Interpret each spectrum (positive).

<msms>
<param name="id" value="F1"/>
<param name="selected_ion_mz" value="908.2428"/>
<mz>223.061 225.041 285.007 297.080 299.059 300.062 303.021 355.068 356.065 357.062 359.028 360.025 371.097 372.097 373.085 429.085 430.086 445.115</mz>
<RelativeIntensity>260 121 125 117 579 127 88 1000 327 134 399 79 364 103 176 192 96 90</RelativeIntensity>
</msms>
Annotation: Likely siloxane background ion. (p = 0.95). Observed at 636 s.

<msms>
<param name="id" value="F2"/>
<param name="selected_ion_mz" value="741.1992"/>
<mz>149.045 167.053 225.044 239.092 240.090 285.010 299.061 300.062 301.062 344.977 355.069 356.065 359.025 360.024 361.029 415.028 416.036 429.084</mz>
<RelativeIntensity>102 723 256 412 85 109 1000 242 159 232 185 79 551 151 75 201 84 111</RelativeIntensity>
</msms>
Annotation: Likely siloxane background ion. (p = 0.95). Observed at 658 s.

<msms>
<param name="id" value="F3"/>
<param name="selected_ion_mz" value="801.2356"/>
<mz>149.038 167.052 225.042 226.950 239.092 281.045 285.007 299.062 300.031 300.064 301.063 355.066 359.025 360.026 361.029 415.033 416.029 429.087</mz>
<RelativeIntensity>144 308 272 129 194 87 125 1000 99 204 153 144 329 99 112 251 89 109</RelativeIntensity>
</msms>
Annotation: Likely siloxane background ion. (p = 0.95). Observed at 661 s.

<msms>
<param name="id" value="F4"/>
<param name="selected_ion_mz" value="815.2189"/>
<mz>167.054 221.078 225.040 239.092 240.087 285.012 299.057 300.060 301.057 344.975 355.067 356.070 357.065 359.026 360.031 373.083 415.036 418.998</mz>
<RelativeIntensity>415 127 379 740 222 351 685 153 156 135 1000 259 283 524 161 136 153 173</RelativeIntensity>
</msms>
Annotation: Likely siloxane background ion. (p = 0.95). Observed at 662 s.

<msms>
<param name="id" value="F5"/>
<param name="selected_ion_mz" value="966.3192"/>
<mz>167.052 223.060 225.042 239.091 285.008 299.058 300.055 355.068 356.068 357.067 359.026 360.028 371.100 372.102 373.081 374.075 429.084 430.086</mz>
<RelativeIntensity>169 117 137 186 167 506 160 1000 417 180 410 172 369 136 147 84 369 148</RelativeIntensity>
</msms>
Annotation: Likely siloxane background ion. (p = 0.95). Observed at 669 s.

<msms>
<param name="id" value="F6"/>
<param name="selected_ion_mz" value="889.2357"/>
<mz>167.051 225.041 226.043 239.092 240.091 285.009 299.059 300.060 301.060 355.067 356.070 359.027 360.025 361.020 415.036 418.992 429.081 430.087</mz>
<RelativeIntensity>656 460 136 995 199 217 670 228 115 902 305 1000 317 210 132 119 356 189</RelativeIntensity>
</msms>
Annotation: Likely siloxane background ion. (p = 0.95). Observed at 669 s.

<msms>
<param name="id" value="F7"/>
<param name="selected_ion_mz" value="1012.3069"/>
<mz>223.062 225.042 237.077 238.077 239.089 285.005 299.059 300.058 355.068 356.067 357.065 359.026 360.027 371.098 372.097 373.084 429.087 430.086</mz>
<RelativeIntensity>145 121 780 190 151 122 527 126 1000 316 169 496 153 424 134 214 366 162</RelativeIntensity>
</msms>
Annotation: Likely siloxane background ion. (p = 0.95). Observed at 673 s.

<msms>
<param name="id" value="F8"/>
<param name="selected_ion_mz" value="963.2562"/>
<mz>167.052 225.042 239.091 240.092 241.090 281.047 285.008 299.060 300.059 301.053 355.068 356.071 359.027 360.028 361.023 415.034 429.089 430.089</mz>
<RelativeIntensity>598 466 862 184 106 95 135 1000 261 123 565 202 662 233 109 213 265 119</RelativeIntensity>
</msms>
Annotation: Likely siloxane background ion. (p = 0.95). Observed at 674 s.

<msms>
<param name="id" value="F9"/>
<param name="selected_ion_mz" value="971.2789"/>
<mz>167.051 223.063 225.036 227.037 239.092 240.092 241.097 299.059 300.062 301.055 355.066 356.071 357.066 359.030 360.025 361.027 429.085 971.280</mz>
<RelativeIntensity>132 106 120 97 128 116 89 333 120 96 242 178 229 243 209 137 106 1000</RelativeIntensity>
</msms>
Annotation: Likely siloxane background ion. A better scan would help confirm this. (p = 0.93). Observed at 674 s.

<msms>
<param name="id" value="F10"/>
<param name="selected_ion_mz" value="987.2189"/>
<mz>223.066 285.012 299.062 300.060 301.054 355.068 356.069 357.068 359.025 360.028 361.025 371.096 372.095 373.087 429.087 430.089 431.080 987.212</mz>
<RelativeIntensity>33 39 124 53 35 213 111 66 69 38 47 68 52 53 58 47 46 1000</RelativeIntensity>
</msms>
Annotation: Likely siloxane background ion. A better scan would help confirm this. (p = 0.93). Observed at 680 s.

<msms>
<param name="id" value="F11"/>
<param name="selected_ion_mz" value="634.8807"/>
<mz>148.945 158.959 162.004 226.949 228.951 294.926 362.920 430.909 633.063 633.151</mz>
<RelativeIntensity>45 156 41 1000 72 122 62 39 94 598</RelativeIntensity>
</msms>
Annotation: Likely inorganic or metal-containing ion. A better scan would help confirm this. (p = 0.76). Observed at 714 s.

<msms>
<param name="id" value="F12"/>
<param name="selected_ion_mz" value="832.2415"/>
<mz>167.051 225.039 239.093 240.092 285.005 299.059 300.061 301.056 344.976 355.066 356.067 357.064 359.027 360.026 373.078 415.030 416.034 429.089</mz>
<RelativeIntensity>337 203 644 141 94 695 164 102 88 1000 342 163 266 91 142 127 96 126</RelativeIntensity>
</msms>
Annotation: Likely siloxane background ion. (p = 0.95). Observed at 718 s.

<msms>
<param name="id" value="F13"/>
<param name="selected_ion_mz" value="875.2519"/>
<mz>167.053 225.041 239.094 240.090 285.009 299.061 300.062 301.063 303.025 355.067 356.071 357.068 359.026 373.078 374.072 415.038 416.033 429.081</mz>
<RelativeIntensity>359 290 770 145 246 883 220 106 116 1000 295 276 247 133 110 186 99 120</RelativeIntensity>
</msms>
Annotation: Likely siloxane background ion. (p = 0.95). Observed at 720 s.

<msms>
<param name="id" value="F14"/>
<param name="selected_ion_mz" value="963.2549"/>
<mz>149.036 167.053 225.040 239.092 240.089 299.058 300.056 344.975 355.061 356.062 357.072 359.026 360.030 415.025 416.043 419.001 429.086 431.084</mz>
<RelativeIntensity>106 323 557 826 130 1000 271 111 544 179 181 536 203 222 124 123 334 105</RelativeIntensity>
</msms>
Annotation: Likely siloxane background ion. A better scan would help confirm this. (p = 0.93). Observed at 726 s.

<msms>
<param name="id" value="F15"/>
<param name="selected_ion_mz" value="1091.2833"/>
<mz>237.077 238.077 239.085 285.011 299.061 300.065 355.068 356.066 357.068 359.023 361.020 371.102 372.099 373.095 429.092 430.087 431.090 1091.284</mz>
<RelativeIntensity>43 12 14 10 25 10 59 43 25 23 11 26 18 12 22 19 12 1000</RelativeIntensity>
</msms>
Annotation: Likely siloxane background ion. A better scan would help confirm this. (p = 0.93). Observed at 729 s.

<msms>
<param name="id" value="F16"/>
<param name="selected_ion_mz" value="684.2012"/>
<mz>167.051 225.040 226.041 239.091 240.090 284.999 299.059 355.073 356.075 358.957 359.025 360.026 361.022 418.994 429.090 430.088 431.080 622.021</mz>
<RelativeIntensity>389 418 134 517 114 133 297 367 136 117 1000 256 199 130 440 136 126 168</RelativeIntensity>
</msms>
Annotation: Likely siloxane background ion. (p = 0.95). Observed at 749 s.

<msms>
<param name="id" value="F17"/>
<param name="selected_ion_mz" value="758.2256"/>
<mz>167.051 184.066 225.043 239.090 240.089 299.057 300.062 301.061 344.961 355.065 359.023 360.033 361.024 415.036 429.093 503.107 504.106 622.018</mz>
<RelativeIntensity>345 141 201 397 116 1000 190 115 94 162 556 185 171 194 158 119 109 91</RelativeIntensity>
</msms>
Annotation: Likely siloxane background ion. (p = 0.95). Observed at 751 s.

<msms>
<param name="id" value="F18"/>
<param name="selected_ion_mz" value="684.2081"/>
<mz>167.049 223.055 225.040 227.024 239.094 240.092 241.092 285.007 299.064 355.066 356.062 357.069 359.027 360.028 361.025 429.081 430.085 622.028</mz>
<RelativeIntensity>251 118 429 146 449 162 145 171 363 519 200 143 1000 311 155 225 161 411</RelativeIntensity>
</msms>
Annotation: Likely siloxane background ion. (p = 0.95). Observed at 781 s.

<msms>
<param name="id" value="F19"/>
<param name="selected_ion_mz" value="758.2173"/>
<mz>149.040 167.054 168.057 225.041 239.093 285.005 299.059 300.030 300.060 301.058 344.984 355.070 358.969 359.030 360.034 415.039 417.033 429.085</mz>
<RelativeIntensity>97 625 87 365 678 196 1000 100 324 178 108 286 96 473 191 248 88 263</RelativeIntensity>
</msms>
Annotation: Likely siloxane background ion. (p = 0.95). Observed at 811 s.

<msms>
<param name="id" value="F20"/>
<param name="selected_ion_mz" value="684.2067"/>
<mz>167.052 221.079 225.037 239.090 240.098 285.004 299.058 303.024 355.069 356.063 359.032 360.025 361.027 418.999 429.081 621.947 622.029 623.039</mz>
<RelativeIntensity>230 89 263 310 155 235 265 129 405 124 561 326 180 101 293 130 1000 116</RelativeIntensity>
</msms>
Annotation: Likely siloxane background ion. (p = 0.95). Observed at 811 s.

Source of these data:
Source given for the study: animalia
Instrument: maXis
Preparation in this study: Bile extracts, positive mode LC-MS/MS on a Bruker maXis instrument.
Material: bile
Method: positive mode LC-MS/MS, maXis
Project: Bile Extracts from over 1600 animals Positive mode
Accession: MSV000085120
